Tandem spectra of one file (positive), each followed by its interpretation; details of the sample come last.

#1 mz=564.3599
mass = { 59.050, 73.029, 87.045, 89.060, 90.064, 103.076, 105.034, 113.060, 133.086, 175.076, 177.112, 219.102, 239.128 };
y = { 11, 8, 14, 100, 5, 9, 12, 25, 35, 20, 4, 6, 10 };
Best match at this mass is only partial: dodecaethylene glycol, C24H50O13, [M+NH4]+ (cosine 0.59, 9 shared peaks). No confident formula. Fragments with one fitting formula: 113.060 C6H9O2+, 103.076 C5H11O2+, 89.060 C4H9O2+, 87.045 C4H7O2+, 59.050 C3H7O+. It comes off at 405 s.

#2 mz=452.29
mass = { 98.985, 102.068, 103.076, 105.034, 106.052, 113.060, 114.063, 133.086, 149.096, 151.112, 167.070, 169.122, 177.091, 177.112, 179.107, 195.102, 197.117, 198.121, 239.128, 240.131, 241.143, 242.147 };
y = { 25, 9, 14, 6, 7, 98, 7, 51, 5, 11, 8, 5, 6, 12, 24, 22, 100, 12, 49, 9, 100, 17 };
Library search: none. No confident formula. Fragments with one fitting formula: 113.060 C6H9O2+, 103.076 C5H11O2+. It comes off at 410 s.

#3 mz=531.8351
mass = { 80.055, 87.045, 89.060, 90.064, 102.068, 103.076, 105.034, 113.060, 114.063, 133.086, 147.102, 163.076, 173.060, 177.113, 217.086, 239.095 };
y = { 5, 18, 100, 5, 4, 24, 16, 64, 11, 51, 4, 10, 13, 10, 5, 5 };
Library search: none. No confident formula. Fragments with one fitting formula: 113.060 C6H9O2+, 103.076 C5H11O2+, 89.060 C4H9O2+, 87.045 C4H7O2+. It comes off at 409 s.

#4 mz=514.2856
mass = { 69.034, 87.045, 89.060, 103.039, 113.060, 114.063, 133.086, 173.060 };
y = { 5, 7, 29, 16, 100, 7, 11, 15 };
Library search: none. No confident formula. Fragments with one fitting formula: 113.060 C6H9O2+, 103.039 C4H7O3+, 89.060 C4H9O2+, 87.045 C4H7O2+. It comes off at 411 s.

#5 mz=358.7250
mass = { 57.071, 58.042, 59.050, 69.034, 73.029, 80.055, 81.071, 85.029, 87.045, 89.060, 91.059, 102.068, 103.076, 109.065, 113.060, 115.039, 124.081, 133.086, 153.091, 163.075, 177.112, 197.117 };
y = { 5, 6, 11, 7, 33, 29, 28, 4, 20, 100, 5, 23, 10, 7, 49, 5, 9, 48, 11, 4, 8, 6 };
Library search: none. No confident formula. Fragments with one fitting formula: 113.060 C6H9O2+, 89.060 C4H9O2+, 87.045 C4H7O2+, 81.071 C6H9+, 73.029 C3H5O2+. It comes off at 407 s.

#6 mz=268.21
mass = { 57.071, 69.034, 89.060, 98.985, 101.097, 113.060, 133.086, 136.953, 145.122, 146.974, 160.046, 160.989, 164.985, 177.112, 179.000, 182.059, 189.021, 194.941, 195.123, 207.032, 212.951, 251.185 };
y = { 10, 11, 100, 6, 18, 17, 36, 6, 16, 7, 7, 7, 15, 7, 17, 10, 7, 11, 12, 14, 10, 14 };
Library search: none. No confident formula. It comes off at 407 s.

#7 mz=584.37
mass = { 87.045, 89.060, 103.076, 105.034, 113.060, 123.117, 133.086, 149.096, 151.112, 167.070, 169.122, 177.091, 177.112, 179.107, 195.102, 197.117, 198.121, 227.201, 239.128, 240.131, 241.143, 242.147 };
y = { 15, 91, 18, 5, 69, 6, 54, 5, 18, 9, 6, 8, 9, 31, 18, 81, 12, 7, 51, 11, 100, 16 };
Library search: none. No confident formula. Fragments with one fitting formula: 123.117 C9H15+, 113.060 C6H9O2+, 103.076 C5H11O2+, 89.060 C4H9O2+, 87.045 C4H7O2+. It comes off at 412 s.

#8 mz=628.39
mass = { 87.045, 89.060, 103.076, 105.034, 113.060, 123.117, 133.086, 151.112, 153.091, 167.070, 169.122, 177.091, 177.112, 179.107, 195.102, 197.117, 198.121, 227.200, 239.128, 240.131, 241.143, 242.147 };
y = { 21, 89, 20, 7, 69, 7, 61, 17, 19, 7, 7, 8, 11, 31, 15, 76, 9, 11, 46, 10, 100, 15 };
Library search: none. No confident formula. Fragments with one fitting formula: 123.117 C9H15+, 113.060 C6H9O2+, 103.076 C5H11O2+, 89.060 C4H9O2+, 87.045 C4H7O2+. It comes off at 407 s.

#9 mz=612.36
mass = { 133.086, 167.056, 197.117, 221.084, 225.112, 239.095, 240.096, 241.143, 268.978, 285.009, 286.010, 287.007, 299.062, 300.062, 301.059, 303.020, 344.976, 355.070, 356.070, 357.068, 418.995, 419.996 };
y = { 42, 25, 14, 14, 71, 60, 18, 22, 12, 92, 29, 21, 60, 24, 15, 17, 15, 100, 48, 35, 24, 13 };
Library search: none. No confident formula. It comes off at 403 s.

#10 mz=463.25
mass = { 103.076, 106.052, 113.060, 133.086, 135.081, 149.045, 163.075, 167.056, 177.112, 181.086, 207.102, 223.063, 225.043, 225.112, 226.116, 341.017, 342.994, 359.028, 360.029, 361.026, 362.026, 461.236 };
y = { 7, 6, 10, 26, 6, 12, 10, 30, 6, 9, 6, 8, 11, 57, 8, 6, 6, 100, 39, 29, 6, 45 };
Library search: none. No confident formula. Fragments with one fitting formula: 135.081 C9H11O+, 113.060 C6H9O2+, 103.076 C5H11O2+. It comes off at 408 s.

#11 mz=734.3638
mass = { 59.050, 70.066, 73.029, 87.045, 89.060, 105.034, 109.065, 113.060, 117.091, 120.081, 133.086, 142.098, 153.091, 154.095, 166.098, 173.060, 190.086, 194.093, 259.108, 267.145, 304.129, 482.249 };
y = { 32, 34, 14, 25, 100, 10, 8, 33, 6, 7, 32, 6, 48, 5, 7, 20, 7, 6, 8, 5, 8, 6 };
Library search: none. No confident formula. Fragments with one fitting formula: 113.060 C6H9O2+, 89.060 C4H9O2+, 87.045 C4H7O2+, 70.066 C4H8N+, 59.050 C3H7O+. It comes off at 402 s.

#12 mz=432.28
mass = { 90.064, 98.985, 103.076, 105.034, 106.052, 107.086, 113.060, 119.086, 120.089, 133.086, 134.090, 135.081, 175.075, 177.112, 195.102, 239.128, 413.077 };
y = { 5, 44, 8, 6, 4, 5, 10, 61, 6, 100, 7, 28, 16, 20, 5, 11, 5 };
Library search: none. No confident formula. Fragments with one fitting formula: 119.086 C9H11+, 113.060 C6H9O2+, 107.086 C8H11+, 103.076 C5H11O2+. It comes off at 411 s.

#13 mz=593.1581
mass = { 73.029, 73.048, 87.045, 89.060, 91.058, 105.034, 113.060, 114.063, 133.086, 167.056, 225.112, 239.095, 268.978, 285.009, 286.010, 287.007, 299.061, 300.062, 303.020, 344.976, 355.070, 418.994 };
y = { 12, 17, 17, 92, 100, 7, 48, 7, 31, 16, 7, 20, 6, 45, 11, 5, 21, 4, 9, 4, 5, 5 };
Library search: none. No confident formula. Fragments with one fitting formula: 113.060 C6H9O2+, 89.060 C4H9O2+, 87.045 C4H7O2+, 73.029 C3H5O2+. It comes off at 401 s.

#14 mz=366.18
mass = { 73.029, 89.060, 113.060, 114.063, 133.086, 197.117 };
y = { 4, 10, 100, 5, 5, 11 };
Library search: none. No confident formula. Fragments with one fitting formula: 113.060 C6H9O2+, 89.060 C4H9O2+. It comes off at 403 s.

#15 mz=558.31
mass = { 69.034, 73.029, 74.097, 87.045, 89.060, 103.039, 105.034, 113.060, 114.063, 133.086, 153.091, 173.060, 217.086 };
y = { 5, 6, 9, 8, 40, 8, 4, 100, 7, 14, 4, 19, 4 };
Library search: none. No confident formula. Fragments with one fitting formula: 113.060 C6H9O2+, 103.039 C4H7O3+, 89.060 C4H9O2+, 87.045 C4H7O2+, 74.097 C4H12N+. It comes off at 409 s.

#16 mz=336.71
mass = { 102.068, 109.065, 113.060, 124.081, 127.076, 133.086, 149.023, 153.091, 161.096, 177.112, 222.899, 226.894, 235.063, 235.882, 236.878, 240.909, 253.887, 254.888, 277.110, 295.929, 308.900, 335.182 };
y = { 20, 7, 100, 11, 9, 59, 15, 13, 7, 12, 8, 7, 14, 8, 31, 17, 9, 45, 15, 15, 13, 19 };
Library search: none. No confident formula. Fragments with one fitting formula: 127.076 C7H11O2+, 113.060 C6H9O2+, 109.065 C7H9O+. It comes off at 403 s.

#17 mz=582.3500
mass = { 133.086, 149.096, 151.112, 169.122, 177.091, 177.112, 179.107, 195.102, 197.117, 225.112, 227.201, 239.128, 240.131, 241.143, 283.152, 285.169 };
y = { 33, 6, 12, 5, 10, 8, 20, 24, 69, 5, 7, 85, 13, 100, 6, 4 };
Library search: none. No confident formula. It comes off at 413 s.

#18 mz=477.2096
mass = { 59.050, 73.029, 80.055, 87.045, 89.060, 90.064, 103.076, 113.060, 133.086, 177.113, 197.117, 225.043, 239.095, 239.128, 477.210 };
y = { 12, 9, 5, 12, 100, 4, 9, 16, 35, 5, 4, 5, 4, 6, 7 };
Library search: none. No confident formula. Fragments with one fitting formula: 113.060 C6H9O2+, 103.076 C5H11O2+, 89.060 C4H9O2+, 87.045 C4H7O2+, 59.050 C3H7O+. It comes off at 402 s.

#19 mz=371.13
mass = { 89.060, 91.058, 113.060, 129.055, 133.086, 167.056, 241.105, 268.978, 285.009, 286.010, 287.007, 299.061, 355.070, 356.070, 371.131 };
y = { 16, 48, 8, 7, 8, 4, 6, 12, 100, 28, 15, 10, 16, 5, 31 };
Likely siloxane background ion. (p = 0.95). It comes off at 401 s.

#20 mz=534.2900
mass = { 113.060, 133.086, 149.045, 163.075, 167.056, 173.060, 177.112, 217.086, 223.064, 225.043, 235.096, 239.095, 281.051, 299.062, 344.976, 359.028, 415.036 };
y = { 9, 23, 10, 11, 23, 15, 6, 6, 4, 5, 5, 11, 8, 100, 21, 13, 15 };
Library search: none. No confident formula. Fragments with one fitting formula: 149.045 C5H9O5+, 113.060 C6H9O2+. It comes off at 412 s.

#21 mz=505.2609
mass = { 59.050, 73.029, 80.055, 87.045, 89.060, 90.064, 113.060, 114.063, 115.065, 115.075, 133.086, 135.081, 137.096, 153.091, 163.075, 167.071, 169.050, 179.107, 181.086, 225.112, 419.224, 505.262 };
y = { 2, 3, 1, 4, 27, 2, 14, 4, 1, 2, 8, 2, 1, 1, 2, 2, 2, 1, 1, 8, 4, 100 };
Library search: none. No confident formula. Fragments with one fitting formula: 115.075 C6H11O2+, 113.060 C6H9O2+, 89.060 C4H9O2+, 87.045 C4H7O2+, 73.029 C3H5O2+. It comes off at 413 s.

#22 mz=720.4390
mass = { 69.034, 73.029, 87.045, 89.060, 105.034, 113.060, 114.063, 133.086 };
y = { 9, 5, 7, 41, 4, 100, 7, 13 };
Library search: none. No confident formula. Fragments with one fitting formula: 113.060 C6H9O2+, 89.060 C4H9O2+, 87.045 C4H7O2+, 73.029 C3H5O2+, 69.034 C4H5O+. It comes off at 403 s.

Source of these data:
Organism or sample type: Theonella swinhoei
Acquired on: Q Exactive
Sample metadata: material: whole sponge; strain: yellow chemotype
Project: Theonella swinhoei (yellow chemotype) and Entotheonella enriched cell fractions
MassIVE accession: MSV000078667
